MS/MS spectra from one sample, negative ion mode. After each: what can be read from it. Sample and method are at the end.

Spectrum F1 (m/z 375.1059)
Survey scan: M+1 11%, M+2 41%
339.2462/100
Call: Best ion formula, uncertain: C13H24ClO10-. This ion alone may not settle the call. Some main peaks are unassigned, so the spectrum may be mixed. Retention time: 22.2 min. CE 35.

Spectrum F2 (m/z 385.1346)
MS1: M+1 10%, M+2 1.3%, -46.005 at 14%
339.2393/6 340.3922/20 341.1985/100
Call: Composition C14H25O12-; not identified further. This ion alone may not settle the call. Some main peaks are unassigned, so the spectrum may be mixed. Retention time: 22.1 min. CE 35.

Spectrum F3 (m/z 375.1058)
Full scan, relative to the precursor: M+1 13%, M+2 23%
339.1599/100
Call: Best ion formula, uncertain: C13H24ClO10-. This ion alone may not settle the call. Some main peaks are unassigned, so the spectrum may be mixed. Retention time: 22.1 min. CE 35.

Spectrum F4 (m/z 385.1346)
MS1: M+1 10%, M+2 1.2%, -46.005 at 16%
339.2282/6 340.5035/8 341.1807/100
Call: Composition C14H25O12-; not identified further. This ion alone may not settle the call. Some main peaks are unassigned, so the spectrum may be mixed. Retention time: 22.1 min. CE 35.

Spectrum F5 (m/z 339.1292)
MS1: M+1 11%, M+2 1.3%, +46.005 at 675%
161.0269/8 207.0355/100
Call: Composition C13H23O10-; not identified further. A better scan would help confirm this. Retention time: 22.4 min. CE 35.

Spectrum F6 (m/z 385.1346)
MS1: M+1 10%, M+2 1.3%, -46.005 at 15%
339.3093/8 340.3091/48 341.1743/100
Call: Composition C14H25O12-; not identified further. This ion alone may not settle the call. Some main peaks are unassigned, so the spectrum may be mixed. Retention time: 22.4 min. CE 35.

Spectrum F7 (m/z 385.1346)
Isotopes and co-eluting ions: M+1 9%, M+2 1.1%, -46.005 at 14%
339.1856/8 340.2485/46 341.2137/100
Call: Composition C14H25O12-; not identified further. This ion alone may not settle the call. Some main peaks are unassigned, so the spectrum may be mixed. Retention time: 22.4 min. CE 35.

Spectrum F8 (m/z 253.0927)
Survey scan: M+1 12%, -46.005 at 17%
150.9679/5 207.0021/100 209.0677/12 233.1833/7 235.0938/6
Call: Best ion formula, uncertain: C9H17O8-. A better scan would help confirm this. Some main peaks are unassigned, so the spectrum may be mixed. Retention time: 22.1 min. CE 35.

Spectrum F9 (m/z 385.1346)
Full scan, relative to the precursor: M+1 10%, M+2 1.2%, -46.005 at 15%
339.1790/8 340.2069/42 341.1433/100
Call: Composition C14H25O12-; not identified further. This ion alone may not settle the call. Retention time: 22.4 min. CE 35.

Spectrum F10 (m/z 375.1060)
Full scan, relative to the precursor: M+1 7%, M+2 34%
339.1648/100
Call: Best ion formula, uncertain: C13H24ClO10-. This ion alone may not settle the call. Some main peaks are unassigned, so the spectrum may be mixed. Retention time: 22.2 min. CE 35.

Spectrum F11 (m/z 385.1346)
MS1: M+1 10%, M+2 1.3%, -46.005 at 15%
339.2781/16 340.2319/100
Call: Composition C14H25O12-; not identified further. This ion alone may not settle the call. Some main peaks are unassigned, so the spectrum may be mixed. Retention time: 22.5 min. CE 35.

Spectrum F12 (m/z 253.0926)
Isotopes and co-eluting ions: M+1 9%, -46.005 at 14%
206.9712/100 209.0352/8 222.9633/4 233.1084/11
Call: Best ion formula, uncertain: C9H17O8-. Some main peaks are unassigned, so the spectrum may be mixed. Retention time: 22.5 min. CE 35.

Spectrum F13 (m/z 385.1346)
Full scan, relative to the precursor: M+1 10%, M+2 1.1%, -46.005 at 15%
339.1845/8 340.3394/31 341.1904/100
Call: Composition C14H25O12-; not identified further. This ion alone may not settle the call. Some main peaks are unassigned, so the spectrum may be mixed. Retention time: 22.1 min. CE 35.

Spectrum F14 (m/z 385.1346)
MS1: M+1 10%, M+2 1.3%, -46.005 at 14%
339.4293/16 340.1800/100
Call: Composition C14H25O12-; not identified further. This ion alone may not settle the call. Some main peaks are unassigned, so the spectrum may be mixed. Retention time: 22.1 min. CE 35.

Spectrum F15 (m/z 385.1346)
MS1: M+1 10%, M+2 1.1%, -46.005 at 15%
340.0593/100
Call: Composition C14H25O12-; not identified further. This ion alone may not settle the call. Some main peaks are unassigned, so the spectrum may be mixed. Retention time: 22.1 min. CE 35.

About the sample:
Listed for the study as a whole: Petroselinum crispum, blank sample
Instrument: LTQ-FT (Thermo Fisher Scientific)
Sample metadata: treatment: cultivation shelf grown; cultivar: Paramount; organism: Petroselinum crispum
Data set: LC-MS analysis of parsley
